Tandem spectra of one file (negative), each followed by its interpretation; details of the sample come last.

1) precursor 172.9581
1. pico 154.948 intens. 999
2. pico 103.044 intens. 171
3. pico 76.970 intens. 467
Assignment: Tentative composition C2H5O5S2-. Estimated probability 0.71. The spectrum may be mixed. RT 9.6 min. Collision energy 77.
Annotated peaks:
m/z 76.970 CHO2S- (loss of CH4O3S)
m/z 154.948 C2H3O4S2- (loss of H2O)

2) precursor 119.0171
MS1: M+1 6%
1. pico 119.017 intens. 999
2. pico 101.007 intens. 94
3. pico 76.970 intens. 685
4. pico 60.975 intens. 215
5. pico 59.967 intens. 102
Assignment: Tentative composition C4H7O2S-. Estimated probability 0.51. RT 9.6 min. Collision energy 77.
Annotated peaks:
m/z 60.975 CHOS- (loss of C3H6O)
m/z 76.970 CHO2S- (loss of C3H6)
m/z 101.007 C4H5OS- (loss of H2O)
m/z 119.017 C4H7O2S- (precursor)

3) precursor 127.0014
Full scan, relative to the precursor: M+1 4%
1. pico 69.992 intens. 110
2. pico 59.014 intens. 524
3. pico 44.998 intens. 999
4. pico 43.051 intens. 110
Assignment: Likely salt cluster ion: C3H4O4Na-. Estimated probability 0.97. RT 9.6 min. Collision energy 77.

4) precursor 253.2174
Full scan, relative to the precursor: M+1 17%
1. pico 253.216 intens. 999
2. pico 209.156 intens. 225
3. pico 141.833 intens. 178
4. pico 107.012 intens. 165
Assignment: The ion is C16H29O2-. A better scan would help confirm this. RT 9.6 min. Collision energy 77.

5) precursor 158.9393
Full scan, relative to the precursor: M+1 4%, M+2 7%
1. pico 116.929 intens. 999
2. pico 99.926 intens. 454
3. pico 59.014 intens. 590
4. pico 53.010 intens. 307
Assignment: Likely inorganic or metal-containing ion. A better scan would help confirm this. Estimated probability 0.78. RT 9.6 min. Collision energy 77.

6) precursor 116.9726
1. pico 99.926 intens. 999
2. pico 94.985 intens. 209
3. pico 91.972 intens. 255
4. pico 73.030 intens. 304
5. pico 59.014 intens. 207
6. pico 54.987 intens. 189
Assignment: No confident match or formula. The spectrum may be mixed. RT 9.6 min. Collision energy 77.

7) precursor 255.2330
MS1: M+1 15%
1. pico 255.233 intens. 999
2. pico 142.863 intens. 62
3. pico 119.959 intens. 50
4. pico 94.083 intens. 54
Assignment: The ion is C16H31O2-. A better scan would help confirm this. RT 9.7 min. Collision energy 77.

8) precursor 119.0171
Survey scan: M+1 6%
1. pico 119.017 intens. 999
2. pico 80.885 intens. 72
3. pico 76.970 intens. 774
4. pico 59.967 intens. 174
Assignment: Tentative composition C4H7O2S-. Estimated probability 0.65. RT 9.7 min. Collision energy 77.
Annotated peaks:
m/z 76.970 CHO2S- (loss of C3H6)
m/z 119.017 C4H7O2S- (precursor)
Chance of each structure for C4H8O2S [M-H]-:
3-(Methylthio)propionic acid, CSCCC(=O)O 25%
other 75%

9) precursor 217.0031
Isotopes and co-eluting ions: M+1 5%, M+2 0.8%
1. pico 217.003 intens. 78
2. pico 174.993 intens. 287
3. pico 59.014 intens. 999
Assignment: Losses from the precursor: C2H2O to 174.993. Ranked ion formulas (unconfirmed): C4H11O6P2- (78% of fragment height). If right, neutral C4H12O6P2, [M-H]-. If C4H11O6P2-: main product ions: 174.993 C2H9O5P2-, 59.014 C2H3O2-. RT 9.7 min. Collision energy 77.

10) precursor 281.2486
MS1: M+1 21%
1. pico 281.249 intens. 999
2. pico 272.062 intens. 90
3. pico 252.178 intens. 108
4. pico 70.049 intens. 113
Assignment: Tentative composition C18H33O2-. RT 9.7 min. Collision energy 77.

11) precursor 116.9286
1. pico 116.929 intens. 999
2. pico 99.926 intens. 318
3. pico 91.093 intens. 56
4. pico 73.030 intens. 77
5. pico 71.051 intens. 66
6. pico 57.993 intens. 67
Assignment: No annotation. The spectrum may be mixed. RT 9.7 min. Collision energy 77.

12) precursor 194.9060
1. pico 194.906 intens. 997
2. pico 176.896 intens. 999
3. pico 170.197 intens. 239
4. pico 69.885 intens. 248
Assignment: Likely inorganic or metal-containing ion. A better scan would help confirm this. Estimated probability 0.78. RT 9.7 min. Collision energy 77.

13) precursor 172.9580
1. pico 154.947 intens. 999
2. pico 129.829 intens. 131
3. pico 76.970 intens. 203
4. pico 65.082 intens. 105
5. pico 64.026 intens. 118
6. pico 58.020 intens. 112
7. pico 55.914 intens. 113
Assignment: Tentative composition C2H5O5S2-. A better scan would help confirm this. Estimated probability 0.81. The spectrum may be mixed. RT 9.7 min. Collision energy 77.
Annotated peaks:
m/z 76.970 CHO2S- (loss of CH4O3S)
m/z 154.947 C2H3O4S2- (loss of H2O)

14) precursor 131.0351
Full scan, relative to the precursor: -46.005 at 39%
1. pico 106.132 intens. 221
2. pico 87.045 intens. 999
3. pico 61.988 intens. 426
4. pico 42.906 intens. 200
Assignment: Tentative composition C5H7O4-. Estimated probability 0.68. RT 9.7 min. Collision energy 77.
Annotated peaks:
m/z 87.045 C4H7O2- (loss of CO2)

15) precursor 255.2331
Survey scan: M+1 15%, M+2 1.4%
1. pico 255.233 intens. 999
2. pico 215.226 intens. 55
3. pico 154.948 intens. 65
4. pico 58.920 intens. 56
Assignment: The ion is C16H31O2-. A better scan would help confirm this. RT 9.7 min. Collision energy 77.

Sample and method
Mass spectrometer: Thermo Orbitrap Exploris 240
Run type: blank
This injection: material: Bacterial cells
Title: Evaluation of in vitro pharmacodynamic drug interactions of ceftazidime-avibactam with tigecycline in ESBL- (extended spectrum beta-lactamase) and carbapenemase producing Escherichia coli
